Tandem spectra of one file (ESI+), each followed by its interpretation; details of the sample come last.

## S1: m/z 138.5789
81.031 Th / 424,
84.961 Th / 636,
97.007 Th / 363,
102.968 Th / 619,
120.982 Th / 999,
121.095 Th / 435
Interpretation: Likely inorganic or metal-containing ion. Observed at 2.3 min.

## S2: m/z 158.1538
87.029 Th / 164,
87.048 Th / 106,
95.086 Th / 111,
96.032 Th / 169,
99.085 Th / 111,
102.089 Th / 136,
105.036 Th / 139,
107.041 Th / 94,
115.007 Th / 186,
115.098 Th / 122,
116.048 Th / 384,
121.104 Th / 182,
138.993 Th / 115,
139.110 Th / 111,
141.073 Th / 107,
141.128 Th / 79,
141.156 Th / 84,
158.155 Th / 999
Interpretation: Tentative composition C9H20NO+. A better scan would help confirm this. Some main peaks are unassigned, so the spectrum may be mixed. Observed at 2.9 min.

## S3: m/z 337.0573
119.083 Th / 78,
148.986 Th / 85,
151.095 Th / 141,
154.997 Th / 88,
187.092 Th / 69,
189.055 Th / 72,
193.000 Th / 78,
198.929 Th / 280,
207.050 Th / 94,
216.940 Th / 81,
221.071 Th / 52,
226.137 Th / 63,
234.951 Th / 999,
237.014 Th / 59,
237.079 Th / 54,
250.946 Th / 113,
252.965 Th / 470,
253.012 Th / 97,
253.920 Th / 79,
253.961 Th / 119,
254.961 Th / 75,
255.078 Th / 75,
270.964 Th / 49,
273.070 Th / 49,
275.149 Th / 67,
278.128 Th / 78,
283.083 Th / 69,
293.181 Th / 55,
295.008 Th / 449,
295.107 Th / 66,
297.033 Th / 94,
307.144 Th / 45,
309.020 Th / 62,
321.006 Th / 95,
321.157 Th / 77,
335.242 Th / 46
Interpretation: Likely inorganic or metal-containing ion. A better scan would help confirm this. Observed at 2.0 min.

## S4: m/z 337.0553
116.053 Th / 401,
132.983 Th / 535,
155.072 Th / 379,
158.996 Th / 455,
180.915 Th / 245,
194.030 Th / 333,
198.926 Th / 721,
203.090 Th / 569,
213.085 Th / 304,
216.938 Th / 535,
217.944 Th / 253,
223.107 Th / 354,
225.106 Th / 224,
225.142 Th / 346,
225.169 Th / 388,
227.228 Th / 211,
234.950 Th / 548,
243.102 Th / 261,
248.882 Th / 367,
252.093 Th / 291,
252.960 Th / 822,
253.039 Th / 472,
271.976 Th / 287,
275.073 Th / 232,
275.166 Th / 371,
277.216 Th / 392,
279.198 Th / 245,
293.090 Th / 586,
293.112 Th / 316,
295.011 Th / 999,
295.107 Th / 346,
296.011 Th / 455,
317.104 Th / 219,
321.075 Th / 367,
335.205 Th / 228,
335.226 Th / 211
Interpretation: Likely inorganic or metal-containing ion. A better scan would help confirm this. Observed at 2.6 min.

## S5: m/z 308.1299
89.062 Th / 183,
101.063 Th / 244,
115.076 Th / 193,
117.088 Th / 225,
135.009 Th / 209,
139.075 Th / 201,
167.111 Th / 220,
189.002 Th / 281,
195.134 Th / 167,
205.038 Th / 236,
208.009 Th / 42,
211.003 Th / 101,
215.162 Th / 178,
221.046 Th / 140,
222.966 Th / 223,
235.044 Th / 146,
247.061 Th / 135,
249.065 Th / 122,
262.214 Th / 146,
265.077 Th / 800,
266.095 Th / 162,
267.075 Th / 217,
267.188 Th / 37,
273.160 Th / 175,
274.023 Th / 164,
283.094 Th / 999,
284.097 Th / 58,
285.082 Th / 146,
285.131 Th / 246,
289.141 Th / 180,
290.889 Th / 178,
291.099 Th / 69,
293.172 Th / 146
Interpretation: Losses from the precursor: C2H8NO4P to 167.111. Low-mass fragments fit 89.062 C4H9O2+. Possible markers: 89.062 (polyethylene glycol unit). Observed at 2.3 min.

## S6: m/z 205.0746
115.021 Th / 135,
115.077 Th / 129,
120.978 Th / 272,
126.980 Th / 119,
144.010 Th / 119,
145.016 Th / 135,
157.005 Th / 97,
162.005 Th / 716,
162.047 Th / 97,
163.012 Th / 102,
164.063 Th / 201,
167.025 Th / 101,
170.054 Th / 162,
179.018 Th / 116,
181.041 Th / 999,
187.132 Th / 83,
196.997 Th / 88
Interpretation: Likely metal adduct ion. A better scan would help confirm this. Observed at 2.5 min.

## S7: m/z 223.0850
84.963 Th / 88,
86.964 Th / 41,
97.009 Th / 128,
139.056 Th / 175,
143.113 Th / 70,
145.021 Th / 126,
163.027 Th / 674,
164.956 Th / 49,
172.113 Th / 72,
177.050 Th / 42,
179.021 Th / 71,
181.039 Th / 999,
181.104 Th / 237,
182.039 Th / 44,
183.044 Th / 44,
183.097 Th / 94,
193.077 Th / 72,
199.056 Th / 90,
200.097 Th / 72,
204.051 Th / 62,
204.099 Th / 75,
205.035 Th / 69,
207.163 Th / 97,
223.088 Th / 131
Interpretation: Likely metal adduct ion. Observed at 2.5 min.

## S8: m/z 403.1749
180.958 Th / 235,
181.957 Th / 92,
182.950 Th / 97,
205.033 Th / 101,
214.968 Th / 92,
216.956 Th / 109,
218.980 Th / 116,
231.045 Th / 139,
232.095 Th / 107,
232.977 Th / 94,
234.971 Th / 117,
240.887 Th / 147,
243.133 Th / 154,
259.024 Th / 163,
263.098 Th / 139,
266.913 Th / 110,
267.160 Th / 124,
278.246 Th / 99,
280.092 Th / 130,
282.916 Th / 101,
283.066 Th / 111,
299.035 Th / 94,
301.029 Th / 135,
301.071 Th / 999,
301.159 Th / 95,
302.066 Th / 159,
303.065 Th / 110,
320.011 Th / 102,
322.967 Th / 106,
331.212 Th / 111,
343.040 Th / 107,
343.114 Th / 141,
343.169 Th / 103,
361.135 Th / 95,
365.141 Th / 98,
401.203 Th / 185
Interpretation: Tentative composition C22H27O7+. Some main peaks are unassigned, so the spectrum may be mixed. Observed at 2.4 min.

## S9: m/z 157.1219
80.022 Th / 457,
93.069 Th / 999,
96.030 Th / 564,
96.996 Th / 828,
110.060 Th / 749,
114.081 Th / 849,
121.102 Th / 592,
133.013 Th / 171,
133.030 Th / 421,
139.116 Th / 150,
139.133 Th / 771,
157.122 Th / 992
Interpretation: Likely formula C9H16O2 ([M+H]+, ion C9H17O2+). Observed at 2.9 min.

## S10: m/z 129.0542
97.027 Th / 175 C5H5O2+ loss of CH4O,
99.045 Th / 129 C5H7O2+ loss of CH2O,
113.058 Th / 101,
129.054 Th / 999 precursor
Interpretation: Likely formula C6H8O3 ([M+H]+, ion C6H9O3+). Observed at 2.0 min.
Structure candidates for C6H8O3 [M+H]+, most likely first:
- 5-methoxy-1,3-dioxepine, COC1=COCOC=C1 (0.26)
- 5,6-Dihydro-4-methoxy-2H-pyran-2-one, COC1=CC(=O)OCC1 (0.14)
- none of these (0.60)

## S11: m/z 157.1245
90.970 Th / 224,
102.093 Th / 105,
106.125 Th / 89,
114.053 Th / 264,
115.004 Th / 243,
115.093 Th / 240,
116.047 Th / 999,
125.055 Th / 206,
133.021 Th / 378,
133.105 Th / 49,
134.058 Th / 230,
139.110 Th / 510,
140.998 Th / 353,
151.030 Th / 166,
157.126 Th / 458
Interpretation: Tentative composition C9H17O2+. A better scan would help confirm this. Some main peaks are unassigned, so the spectrum may be mixed. Observed at 3.0 min.

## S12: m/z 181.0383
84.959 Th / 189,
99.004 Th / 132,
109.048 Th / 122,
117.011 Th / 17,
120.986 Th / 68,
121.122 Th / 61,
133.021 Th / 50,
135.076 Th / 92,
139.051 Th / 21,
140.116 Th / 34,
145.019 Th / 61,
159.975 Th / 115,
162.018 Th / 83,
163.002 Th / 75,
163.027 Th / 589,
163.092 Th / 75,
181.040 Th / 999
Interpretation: Reads as calcium adduct ion (CaC5H12NO2Na+). A better scan would help confirm this. Observed at 2.0 min.

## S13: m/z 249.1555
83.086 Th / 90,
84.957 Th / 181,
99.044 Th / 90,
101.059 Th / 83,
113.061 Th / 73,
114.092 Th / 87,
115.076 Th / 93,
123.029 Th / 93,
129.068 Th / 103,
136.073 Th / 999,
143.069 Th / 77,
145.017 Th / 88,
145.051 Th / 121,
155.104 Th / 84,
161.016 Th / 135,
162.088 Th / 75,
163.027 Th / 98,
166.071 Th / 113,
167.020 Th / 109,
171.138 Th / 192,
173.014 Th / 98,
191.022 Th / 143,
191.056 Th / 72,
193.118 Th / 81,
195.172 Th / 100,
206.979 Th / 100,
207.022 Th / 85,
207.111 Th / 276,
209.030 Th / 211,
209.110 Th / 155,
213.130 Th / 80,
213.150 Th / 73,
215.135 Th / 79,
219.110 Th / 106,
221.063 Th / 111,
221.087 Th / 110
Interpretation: Low-mass fragments fit 83.086 C6H11+. Observed at 3.0 min.

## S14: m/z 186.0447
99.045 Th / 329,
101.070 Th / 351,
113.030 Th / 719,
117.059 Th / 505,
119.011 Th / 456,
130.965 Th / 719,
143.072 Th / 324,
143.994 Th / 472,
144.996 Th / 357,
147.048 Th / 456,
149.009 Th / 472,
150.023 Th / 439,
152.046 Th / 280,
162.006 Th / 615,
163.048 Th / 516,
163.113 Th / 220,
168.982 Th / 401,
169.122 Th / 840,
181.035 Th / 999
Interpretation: Losses from the precursor: 2 H2O to 150.023. Observed at 2.3 min.

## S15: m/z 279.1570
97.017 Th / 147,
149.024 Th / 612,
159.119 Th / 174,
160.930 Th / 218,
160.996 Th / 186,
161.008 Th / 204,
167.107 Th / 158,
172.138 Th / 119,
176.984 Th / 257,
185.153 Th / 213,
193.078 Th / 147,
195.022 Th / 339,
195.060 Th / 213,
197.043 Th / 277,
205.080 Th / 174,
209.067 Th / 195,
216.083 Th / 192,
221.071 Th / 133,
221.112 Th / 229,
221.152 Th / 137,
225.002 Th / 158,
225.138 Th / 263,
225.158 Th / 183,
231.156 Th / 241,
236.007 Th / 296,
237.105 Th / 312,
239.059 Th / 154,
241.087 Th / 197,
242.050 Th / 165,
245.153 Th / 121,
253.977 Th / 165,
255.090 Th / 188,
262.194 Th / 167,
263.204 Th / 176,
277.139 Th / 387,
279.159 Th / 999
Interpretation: Tentative composition C16H23O4+. A better scan would help confirm this. Some main peaks are unassigned, so the spectrum may be mixed. Observed at 2.9 min.

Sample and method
MS platform: maXis
Method: C18 reverse phase, ESI positive, maXis
Run type: blank
Dataset: Shiseido skin samples
MassIVE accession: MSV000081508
